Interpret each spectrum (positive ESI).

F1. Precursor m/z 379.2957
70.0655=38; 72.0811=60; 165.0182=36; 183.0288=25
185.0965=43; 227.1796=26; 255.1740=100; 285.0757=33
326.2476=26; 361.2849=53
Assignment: C22H39N2O3+; most likely C22H38N2O3 as [M+H]+. No structure assigned. (p = 0.86). RT 271 s.
Peaks: 361.2849 C22H37N2O2+ (H2O lost) | 326.2476 C22H32NO+ (2 H2O + NH3 lost) | 185.0965 C13H13O+ | 72.0811 C4H10N+ | 70.0655 C4H8N+

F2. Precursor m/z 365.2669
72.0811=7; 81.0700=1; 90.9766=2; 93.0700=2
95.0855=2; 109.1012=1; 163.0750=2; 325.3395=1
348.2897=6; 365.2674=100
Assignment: Ion formula probably C22H37O4+. This scan alone may not settle the call. RT 273 s.

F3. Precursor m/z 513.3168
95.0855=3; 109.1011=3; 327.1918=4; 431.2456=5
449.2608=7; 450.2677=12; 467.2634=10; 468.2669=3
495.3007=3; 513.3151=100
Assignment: Ion formula C29H46NaO6+; adduct and structure open. This scan alone may not settle the call. RT 274 s.

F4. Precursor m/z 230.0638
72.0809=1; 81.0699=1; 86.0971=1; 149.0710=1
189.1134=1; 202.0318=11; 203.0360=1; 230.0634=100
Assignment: C13H12NOS+; most likely C13H11NOS as [M+H]+. No structure assigned. This scan alone may not settle the call. (p = 0.78). RT 275 s.
Structure candidates for C13H11NOS [M+H]+, most likely first: CCN1C(=O)c2cccc3c(S)ccc1c23 (in silico) 16% | something else 84%
Peaks: 230.0634 C13H12NOS+ precursor | 202.0318 C11H8NOS+ (C2H4 lost)

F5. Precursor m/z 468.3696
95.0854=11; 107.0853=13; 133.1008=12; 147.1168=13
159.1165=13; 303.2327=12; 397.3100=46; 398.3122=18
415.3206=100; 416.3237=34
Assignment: [M+NH4]+ of C27H46O5, probably trihydroxycholestanoic acid, CC(CCCC(C)C1CCC2C3C(O)CC4CC(O)CCC4(C)C3CC(O)C12C)C(=O)O. Likely class: Steroids and steroid derivatives. (p = 0.75). RT 275 s.
Structure candidates for C27H46O5 [M+NH4]+, most likely first: trihydroxycholestanoic acid, CC(CCCC(C)C1CCC2C3C(O)CC4CC(O)CCC4(C)C3CC(O)C12C)C(=O)O 75% | CC(CCCC(C)C1CC(O)C2C3C(O)CC4CC(O)CCC4(C)C3CCC12C)C(=O)O 3% | something else 22%
Peaks: 415.3206 C27H43O3+ (2 H2O + NH3 lost) | 397.3100 C27H41O2+ (H9NO3 lost) | 159.1165 C12H15+ | 147.1168 C11H15+ | 133.1008 C10H13+ | 107.0853 C8H11+ | 95.0854 C7H11+

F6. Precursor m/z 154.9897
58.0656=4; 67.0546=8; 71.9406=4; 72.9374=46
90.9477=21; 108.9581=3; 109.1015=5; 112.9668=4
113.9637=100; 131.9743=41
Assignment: Reads as inorganic or metal-containing ion. (p = 0.80). RT 276 s.

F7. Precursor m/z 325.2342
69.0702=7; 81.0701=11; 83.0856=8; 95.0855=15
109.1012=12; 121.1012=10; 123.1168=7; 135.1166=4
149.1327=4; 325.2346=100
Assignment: Ion formula probably C17H34NaO4+. (p = 0.76). RT 277 s.
Peaks: 325.2346 C17H34NaO4+ precursor | 149.1327 C11H17+ | 135.1166 C10H15+ | 123.1168 C9H15+ | 121.1012 C9H13+ | 109.1012 C8H13+ | 95.0855 C7H11+ | 83.0856 C6H11+ | 81.0701 C6H9+ | 69.0702 C5H9+

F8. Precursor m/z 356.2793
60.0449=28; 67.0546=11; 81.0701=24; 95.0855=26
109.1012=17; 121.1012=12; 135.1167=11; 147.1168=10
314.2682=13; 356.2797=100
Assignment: C20H38NO4+; most likely C20H37NO4 as [M+H]+. No structure assigned. (p = 0.76). RT 278 s.
Peaks: 356.2797 C20H38NO4+ precursor | 314.2682 C18H36NO3+ (C2H2O lost) | 147.1168 C11H15+ | 135.1167 C10H15+ | 121.1012 C9H13+ | 109.1012 C8H13+ | 95.0855 C7H11+ | 81.0701 C6H9+ | 67.0546 C5H7+ | 60.0449 C2H6NO+

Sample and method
Sample origin: Mus musculus
Instrument: Q Exactive
Method: C18 UHPLC, Q Exactive, positive mode
Material: feces
Strain: C57BL/6N
Project: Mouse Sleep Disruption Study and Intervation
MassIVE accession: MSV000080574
